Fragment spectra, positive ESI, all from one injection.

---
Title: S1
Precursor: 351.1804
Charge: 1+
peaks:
  81.0705: 100  # C6H9+
  95.0860: 87  # C7H11+
  107.0859: 53  # C8H11+
  273.1490: 53  # C17H21O3+
  287.1649: 60  # C18H23O3+
  287.2012: 70
  315.1962: 79
  333.1695: 67
  333.2065: 67
  351.1805: 69  # C19H27O6+ precursor
Result: C19H27O6+; most likely C19H26O6 as [M+H]+. No structure assigned. RT 8.2 min.

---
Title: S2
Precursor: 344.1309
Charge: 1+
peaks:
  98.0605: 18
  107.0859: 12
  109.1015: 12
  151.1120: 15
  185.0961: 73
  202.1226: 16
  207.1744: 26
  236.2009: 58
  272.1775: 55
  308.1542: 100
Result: Mass differences fit HCl to 308.1542. Fragments with one fitting formula: 151.1120 C10H15O+, 109.1015 C8H13+, 107.0859 C8H11+, 98.0605 C5H8NO+. No formula scored well. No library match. RT 8.2 min.

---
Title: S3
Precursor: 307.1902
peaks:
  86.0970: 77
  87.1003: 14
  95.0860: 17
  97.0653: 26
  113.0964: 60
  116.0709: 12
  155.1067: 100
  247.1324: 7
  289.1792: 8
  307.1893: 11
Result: Fragments with one fitting formula: 116.0709 C5H10NO2+, 113.0964 C7H13O+, 97.0653 C6H9O+, 95.0860 C7H11+, 86.0970 C5H12N+. No formula scored well. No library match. RT 8.2 min.

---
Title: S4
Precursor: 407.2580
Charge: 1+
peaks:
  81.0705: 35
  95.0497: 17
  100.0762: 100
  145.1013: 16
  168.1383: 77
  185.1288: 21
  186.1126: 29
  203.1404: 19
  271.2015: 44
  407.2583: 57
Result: Ion formula probably C27H35O3+. A better scan would help confirm this. Much of the strong signal is not assigned to this ion. RT 8.2 min.

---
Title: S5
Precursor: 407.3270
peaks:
  81.0705: 49  # C6H9+
  95.0862: 26  # C7H11+
  100.0762: 100  # C5H10NO+
  145.1014: 28
  168.1384: 84  # C10H18NO+
  171.1169: 25  # C13H15+
  186.1127: 34  # C9H16NO3+
  203.1405: 28  # C9H19N2O3+
  271.2015: 51
  407.3271: 48  # C24H43N2O3+ precursor
Result: C24H43N2O3+; most likely C24H42N2O3 as [M+H]+. No structure assigned. RT 8.2 min.

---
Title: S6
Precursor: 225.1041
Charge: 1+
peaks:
  109.1016: 100  # C8H13+
  143.0259: 87  # C7H8ClO+
  147.0805: 16  # C10H11O+
  147.1169: 28  # C11H15+
  165.0464: 17  # C10H10Cl+
  169.0415: 30  # C9H10ClO+
  171.1169: 35  # C13H15+
  189.1275: 44  # C13H17O+
  207.0936: 21  # C13H16Cl+
  225.1048: 24  # C13H18ClO+ precursor
Result: C13H18ClO+; most likely C13H17ClO as [M+H]+. No structure assigned. RT 8.2 min.

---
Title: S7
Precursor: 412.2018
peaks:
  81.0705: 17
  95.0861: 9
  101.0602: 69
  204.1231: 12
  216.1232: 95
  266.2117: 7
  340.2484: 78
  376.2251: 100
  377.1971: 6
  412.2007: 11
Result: Fragments with one fitting formula: 101.0602 C5H9O2+, 95.0861 C7H11+, 81.0705 C6H9+. No formula scored well. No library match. RT 8.3 min.

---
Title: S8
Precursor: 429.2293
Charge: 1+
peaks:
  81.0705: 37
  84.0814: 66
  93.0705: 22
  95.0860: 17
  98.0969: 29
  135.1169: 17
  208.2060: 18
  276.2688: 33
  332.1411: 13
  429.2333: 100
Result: Fragments with one fitting formula: 135.1169 C10H15+, 98.0969 C6H12N+, 95.0860 C7H11+, 93.0705 C7H9+, 84.0814 C5H10N+, 81.0705 C6H9+. No formula scored well. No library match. RT 8.3 min.

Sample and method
Source given for the study: environmental samples
Acquired on: Q Exactive
Study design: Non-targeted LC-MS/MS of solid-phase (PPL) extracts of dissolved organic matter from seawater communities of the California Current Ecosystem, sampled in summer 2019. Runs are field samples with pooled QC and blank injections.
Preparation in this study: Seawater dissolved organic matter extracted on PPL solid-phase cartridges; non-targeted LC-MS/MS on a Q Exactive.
Extract: PPL solid-phase extraction
Setting: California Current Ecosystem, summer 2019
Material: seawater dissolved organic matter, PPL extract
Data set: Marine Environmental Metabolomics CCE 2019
